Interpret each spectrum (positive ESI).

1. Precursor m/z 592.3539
86.0966, 5 / 87.0443, 16 = C4H7O2+ / 89.0598, 100 = C4H9O2+ / 117.0546, 76 = C5H9O3+ / 117.0913, 5 = C6H13O2+ / 133.0859, 68 = C6H13O3+ / 161.0811, 10 = C7H13O4+ / 177.1120, 21 = C8H17O4+ / 184.0734, 6
Annotation: Likely COC(=O)COCCOCCOCCOCCOCCOCCOCCOCCOCCOCCOCCO (C25H50O14, [M+NH4]+). Likely class: Carboxylic acids and derivatives. (p = 0.71). It comes off at 308 s.
Structure candidates for C25H50O14 [M+NH4]+, most likely first: COC(=O)COCCOCCOCCOCCOCCOCCOCCOCCOCCOCCOCCO (0.71) | something else (0.29)

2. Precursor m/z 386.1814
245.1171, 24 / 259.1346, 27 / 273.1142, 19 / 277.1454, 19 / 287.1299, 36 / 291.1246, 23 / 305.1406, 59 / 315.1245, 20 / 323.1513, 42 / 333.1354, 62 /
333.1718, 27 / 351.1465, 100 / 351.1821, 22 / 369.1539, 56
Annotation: Composition C18H28NO8+; not identified further. A better scan would help confirm this. It comes off at 310 s.

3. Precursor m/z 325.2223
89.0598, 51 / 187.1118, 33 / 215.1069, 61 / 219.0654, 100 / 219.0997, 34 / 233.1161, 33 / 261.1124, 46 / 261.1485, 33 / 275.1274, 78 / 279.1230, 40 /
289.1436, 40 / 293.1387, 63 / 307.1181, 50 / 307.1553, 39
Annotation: Composition C15H33O7+; not identified further. This ion alone may not settle the call. Much of the strong signal is not assigned to this ion. It comes off at 312 s.

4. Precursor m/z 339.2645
81.0700, 43 = C6H9+ / 99.0804, 23 = C6H11O+ / 109.0648, 43 = C7H9O+ / 114.0913, 25 = C6H12NO+ / 131.1178, 25 = C6H15N2O+ / 141.0909, 100 = C8H13O2+ / 229.1224, 11 / 271.2013, 17 = C14H27N2O3+ / 275.1285, 18 / 293.1376, 11 /
303.1234, 12 / 321.1347, 17 / 321.1711, 11 / 339.2659, 66 = C19H35N2O3+ (precursor)
Annotation: Best ion formula, uncertain: C19H35N2O3+. (p = 0.72). It comes off at 312 s.

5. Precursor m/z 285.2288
81.0701, 24 = C6H9+ / 93.0699, 7 = C7H9+ / 95.0855, 14 = C7H11+ / 112.0869, 8 = C5H10N3+ / 114.0662, 40 = C4H8N3O+ / 121.1011, 11 = C9H13+ / 123.0803, 6 = C8H11O+ / 139.1117, 11 = C9H15O+ / 207.1017, 8 / 208.1694, 17 = C13H22NO+ /
221.1170, 8 / 267.1213, 8 / 267.2179, 11 = C14H27N4O+ / 285.2284, 100 = C14H29N4O2+ (precursor)
Annotation: Best ion formula, uncertain: C14H29N4O2+. A better scan would help confirm this. (p = 0.81). It comes off at 313 s.

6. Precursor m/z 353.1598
109.0648, 34 = C7H9O+ / 201.1276, 37 = C14H17O+ / 229.1220, 41 = C15H17O2+ / 243.1380, 45 = C16H19O2+ / 247.1322, 38 = C15H19O3+ / 271.1330, 51 = C17H19O3+ / 275.1284, 35 = C16H19O4+ / 289.1440, 75 = C17H21O4+ / 299.1280, 34 = C18H19O4+ / 307.1544, 43 = C17H23O5+ /
317.1387, 82 = C18H21O5+ / 335.1500, 100 / 336.1476, 34 / 353.1602, 85 = C18H25O7+ (precursor)
Annotation: Likely formula C18H24O7 ([M+H]+, ion C18H25O7+). (p = 0.83). It comes off at 314 s.

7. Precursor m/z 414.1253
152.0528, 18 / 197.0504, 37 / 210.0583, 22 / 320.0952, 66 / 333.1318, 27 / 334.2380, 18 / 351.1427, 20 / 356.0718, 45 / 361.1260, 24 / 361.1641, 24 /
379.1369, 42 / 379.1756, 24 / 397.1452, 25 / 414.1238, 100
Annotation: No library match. Formula: undetermined. It comes off at 315 s.

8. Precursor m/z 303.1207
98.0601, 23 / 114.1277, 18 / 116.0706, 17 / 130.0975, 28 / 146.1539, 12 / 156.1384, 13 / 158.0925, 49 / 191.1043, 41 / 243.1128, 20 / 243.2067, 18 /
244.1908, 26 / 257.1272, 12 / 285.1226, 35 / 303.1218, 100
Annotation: Composition C15H20NaO5+; not identified further. This ion alone may not settle the call. It comes off at 315 s.

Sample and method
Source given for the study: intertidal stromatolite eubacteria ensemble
Mass spectrometer: Q Exactive
Run details: extract: methanol (100%); setting: marine water; material: pool water (dissolved organic matter); site: S9; method: C18 reverse phase, positive ESI, Q Exactive
Study: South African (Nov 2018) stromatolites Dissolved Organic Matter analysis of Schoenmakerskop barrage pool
